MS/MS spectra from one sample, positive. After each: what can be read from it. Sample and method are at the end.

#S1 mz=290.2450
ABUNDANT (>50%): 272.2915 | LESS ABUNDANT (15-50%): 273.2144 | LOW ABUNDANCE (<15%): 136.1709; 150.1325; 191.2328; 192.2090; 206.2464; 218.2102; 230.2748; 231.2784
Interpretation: Ion formula probably C17H33NNaO+. Another ion of the same compound would help confirm this. Some main peaks are unassigned, so the spectrum may be mixed. Retention time: 1442 s.

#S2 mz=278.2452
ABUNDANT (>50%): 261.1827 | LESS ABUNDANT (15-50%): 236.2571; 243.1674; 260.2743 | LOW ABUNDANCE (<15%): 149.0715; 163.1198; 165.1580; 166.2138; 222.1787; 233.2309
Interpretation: Ion formula probably C16H33NNaO+. Another ion of the same compound would help confirm this. Some main peaks are unassigned, so the spectrum may be mixed. Retention time: 1443 s.

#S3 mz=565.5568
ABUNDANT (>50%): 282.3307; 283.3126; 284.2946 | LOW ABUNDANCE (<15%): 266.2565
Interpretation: Ion formula probably C36H71N2O2+. The selected precursor is its M+2 isotope peak. Retention time: 1452 s.

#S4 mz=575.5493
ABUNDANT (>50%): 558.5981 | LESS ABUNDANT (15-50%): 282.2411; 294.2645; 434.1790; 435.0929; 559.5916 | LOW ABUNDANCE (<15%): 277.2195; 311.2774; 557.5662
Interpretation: The ion is C37H71N2O2+. A better scan would help confirm this. Some main peaks are unassigned, so the spectrum may be mixed. Retention time: 1458 s.

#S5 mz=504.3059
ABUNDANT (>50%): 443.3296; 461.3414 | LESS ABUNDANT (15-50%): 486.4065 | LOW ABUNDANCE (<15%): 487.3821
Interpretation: Ion formula probably C23H48NNaO7P+. A better scan would help confirm this. Some main peaks are unassigned, so the spectrum may be mixed. Retention time: 1459 s.

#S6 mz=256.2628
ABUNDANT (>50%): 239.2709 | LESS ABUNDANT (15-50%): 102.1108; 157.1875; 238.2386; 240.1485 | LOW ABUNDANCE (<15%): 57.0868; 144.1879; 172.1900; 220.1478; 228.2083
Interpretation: Ion formula probably C16H34NO+. Some main peaks are unassigned, so the spectrum may be mixed. Retention time: 1462 s.

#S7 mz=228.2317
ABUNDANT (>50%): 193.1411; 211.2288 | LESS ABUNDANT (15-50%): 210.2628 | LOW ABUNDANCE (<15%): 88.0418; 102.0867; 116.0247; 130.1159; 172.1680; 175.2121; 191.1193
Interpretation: Ion formula probably C14H30NO+. Retention time: 1468 s.

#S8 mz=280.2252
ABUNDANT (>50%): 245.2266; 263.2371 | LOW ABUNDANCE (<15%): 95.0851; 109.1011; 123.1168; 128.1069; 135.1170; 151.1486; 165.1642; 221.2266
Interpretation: By mass alone: 128.1069 C7H14NO+, 123.1168 C9H15+, 109.1011 C8H13+, 95.0851 C7H11+. No confident formula. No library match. Retention time: 1468 s.

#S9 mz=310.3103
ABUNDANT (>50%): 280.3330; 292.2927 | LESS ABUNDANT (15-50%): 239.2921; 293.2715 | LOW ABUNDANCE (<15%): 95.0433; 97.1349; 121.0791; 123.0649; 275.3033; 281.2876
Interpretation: Ion formula probably C20H40NO+. Some main peaks are unassigned, so the spectrum may be mixed. Retention time: 1481 s.

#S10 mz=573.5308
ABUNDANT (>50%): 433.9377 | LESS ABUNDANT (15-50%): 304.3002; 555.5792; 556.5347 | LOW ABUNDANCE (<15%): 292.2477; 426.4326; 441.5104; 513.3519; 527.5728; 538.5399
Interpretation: Ion formula probably C35H70N2NaO2+. Another ion of the same compound would help confirm this. Some main peaks are unassigned, so the spectrum may be mixed. Retention time: 1501 s.

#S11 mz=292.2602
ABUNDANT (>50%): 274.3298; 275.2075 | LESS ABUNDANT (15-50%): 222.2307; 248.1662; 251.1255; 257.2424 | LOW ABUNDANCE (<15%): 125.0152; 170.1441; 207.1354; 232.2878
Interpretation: Ion formula probably C17H35NNaO+. Another ion of the same compound would help confirm this. Some main peaks are unassigned, so the spectrum may be mixed. Retention time: 1503 s.

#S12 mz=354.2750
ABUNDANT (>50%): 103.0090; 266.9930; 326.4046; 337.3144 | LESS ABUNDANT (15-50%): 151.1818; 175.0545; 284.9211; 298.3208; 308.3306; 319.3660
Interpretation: Ion formula probably C22H37NNaO+. Another ion of the same compound would help confirm this. Some main peaks are unassigned, so the spectrum may be mixed. Retention time: 1507 s.

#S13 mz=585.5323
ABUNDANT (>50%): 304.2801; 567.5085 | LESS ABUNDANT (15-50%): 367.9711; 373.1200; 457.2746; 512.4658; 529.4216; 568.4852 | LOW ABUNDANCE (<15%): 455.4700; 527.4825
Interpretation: The ion is C36H70N2NaO2+. Another ion of the same compound would help confirm this. Some main peaks are unassigned, so the spectrum may be mixed. Retention time: 1509 s.

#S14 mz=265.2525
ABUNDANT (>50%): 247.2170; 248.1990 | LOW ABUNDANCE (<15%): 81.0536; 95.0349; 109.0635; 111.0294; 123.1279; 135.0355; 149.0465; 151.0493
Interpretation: The ion is C18H33O+. A better scan would help confirm this. Some main peaks are unassigned, so the spectrum may be mixed. Retention time: 1510 s.

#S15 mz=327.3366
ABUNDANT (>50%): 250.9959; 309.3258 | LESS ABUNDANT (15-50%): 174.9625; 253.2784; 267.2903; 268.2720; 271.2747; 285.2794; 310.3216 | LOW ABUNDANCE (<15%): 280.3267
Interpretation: The ion is C20H43N2O+. A better scan would help confirm this. Retention time: 1512 s.

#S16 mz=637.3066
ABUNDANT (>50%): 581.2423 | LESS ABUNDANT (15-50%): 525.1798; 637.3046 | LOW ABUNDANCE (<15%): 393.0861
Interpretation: Ranked ion formulas (unconfirmed): C29H49O15+ 0.78. Top candidate: [M+H]+ of C29H48O15. Assuming C29H49O15+: assigned ions: 581.2423 C25H41O15+, 525.1798 C21H33O15+, 393.0861 C11H21O15+. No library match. Retention time: 1512 s.

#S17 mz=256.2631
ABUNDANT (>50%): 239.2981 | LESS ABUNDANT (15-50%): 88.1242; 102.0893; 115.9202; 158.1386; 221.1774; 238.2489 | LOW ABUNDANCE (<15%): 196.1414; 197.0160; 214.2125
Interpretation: Ion formula probably C16H34NO+. Retention time: 1528 s.

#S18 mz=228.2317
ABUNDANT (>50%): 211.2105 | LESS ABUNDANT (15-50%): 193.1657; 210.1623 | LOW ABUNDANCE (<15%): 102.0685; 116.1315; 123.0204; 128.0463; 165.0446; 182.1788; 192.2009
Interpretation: Ion formula probably C14H30NO+. A better scan would help confirm this. Some main peaks are unassigned, so the spectrum may be mixed. Retention time: 1529 s.

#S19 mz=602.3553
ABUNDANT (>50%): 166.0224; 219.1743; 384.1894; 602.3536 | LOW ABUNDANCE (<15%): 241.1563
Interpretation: [M+Na]+ of C34H49N3O5, probably Cn1c(=O)n(Cc2cc(C(C)(C)C)c(O)c(C(C)(C)C)c2)c(=O)n(Cc2cc(C(C)(C)C)c(O)c(C(C)(C)C)c2)c1=O. Class: Benzene and substituted derivatives. Retention time: 1530 s.
Ranked candidates for C34H49N3O5 [M+Na]+: 77% Cn1c(=O)n(Cc2cc(C(C)(C)C)c(O)c(C(C)(C)C)c2)c(=O)n(Cc2cc(C(C)(C)C)c(O)c(C(C)(C)C)c2)c1=O; 23% other
Assigned peaks: 166.0224 = C4H5N3NaO3+; 219.1743 = C15H23O+ (*Cc1cc(C(C)(C)C)c(O)c(C(C)(C)C)c1); 241.1563 = C15H22NaO+; 384.1894 = C19H27N3NaO4+; 602.3536 = C34H49N3NaO5+ precursor

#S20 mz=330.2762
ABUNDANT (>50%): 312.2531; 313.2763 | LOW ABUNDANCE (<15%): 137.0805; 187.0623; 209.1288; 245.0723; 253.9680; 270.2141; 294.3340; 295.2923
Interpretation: The ion is C20H37NNaO+. Another ion of the same compound would help confirm this. Retention time: 1533 s.

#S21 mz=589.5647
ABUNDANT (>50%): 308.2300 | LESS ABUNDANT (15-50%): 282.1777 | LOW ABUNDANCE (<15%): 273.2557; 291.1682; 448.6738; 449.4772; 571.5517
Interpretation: Ion formula probably C38H73N2O2+. A better scan would help confirm this. Some main peaks are unassigned, so the spectrum may be mixed. Retention time: 1537 s.

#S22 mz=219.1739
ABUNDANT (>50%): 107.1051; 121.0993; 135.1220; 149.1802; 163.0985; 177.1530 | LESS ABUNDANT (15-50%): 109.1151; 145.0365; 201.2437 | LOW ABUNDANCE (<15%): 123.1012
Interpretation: Ion formula probably C15H23O+. A better scan would help confirm this. Some main peaks are unassigned, so the spectrum may be mixed. Retention time: 1542 s.

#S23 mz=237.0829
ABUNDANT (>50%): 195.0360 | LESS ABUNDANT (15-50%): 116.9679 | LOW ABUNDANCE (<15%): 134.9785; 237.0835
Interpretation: Likely calcium adduct ion: CaC8H21O3S+. Retention time: 1544 s.

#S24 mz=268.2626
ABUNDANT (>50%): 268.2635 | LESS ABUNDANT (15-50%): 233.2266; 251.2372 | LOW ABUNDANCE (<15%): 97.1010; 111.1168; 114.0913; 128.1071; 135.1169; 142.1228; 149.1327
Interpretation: A weak lead: FA 17:1 amide, C17H33NO, [M+H]+. Retention time: 1546 s.
Assigned peaks: 97.1010 = C7H13+ (loss of C10H21NO); 111.1168 = C8H15+ (loss of C9H19NO); 114.0913 = C6H12NO+ (loss of C11H22); 128.1071 = C7H14NO+ (loss of C10H20); 135.1169 = C10H15+ (loss of C7H19NO); 142.1228 = C8H16NO+ (loss of C9H18); 233.2266 = C17H29+ (loss of H2O + NH3); 251.2372 = C17H31O+ (loss of NH3); 268.2635 = C17H34NO+ precursor

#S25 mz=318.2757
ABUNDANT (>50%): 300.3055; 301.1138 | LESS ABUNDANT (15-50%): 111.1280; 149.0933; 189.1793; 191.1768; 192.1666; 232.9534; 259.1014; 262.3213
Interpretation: Ion formula probably C19H37NNaO+. Another ion of the same compound would help confirm this. Some main peaks are unassigned, so the spectrum may be mixed. Retention time: 1551 s.

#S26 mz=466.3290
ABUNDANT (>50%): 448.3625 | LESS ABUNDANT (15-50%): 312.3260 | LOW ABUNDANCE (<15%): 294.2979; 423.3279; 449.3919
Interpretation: The ion is C23H49NO6P+. A better scan would help confirm this. Some main peaks are unassigned, so the spectrum may be mixed. Retention time: 1559 s.

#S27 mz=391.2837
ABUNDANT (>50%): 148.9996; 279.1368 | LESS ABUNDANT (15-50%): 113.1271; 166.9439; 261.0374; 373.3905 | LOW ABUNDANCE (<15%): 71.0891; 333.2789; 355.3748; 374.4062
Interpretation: Ion formula probably C24H39O4+. Some main peaks are unassigned, so the spectrum may be mixed. Retention time: 1560 s.

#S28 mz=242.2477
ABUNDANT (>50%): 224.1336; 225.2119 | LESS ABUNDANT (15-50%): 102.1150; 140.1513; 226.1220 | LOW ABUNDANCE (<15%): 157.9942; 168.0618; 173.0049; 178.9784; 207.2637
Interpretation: Ion formula probably C15H32NO+. A better scan would help confirm this. Some main peaks are unassigned, so the spectrum may be mixed. Retention time: 1563 s.

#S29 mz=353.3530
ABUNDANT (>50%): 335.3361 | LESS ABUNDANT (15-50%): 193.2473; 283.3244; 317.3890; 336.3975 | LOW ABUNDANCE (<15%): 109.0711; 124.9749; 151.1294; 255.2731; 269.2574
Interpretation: Ion formula probably C22H45N2O+. A better scan would help confirm this. Some main peaks are unassigned, so the spectrum may be mixed. Retention time: 1565 s.

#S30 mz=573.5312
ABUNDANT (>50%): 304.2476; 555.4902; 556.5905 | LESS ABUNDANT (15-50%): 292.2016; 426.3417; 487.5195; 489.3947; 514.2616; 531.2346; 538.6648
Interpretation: The ion is C35H70N2NaO2+. Another ion of the same compound would help confirm this. Some main peaks are unassigned, so the spectrum may be mixed. Retention time: 1567 s.

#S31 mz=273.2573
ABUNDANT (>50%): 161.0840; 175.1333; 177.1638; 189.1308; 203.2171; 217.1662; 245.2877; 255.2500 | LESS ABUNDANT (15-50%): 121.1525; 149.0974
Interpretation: The ion is C20H33+. A better scan would help confirm this. Some main peaks are unassigned, so the spectrum may be mixed. Retention time: 1568 s.

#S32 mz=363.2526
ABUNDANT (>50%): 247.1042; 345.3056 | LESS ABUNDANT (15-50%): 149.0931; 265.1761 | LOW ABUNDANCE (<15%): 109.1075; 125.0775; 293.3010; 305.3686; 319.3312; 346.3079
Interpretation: The ion is C22H35O4+. A better scan would help confirm this. Some main peaks are unassigned, so the spectrum may be mixed. Retention time: 1569 s.

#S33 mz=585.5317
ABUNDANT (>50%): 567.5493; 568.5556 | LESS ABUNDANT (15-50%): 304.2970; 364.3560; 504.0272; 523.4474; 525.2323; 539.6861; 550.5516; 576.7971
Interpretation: The ion is C36H70N2NaO2+. Another ion of the same compound would help confirm this. Some main peaks are unassigned, so the spectrum may be mixed. Retention time: 1575 s.

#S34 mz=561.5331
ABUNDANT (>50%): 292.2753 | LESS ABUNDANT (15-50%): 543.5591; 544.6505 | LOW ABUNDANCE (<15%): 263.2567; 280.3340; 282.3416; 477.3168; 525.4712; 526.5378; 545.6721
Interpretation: Ion formula probably C34H70N2NaO2+. Another ion of the same compound would help confirm this. Retention time: 1584 s.

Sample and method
Organism: Homo sapiens
Mass spectrometer: LTQ Orbitrap Velos
Study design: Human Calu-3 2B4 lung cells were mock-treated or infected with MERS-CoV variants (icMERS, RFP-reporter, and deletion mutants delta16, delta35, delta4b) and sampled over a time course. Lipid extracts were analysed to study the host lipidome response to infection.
Treatment: MERS-CoV delta35 mutant infection
Time: 12 hours
Method: lipidomics, positive mode
Material: Calu-3 2B4 cells
Title: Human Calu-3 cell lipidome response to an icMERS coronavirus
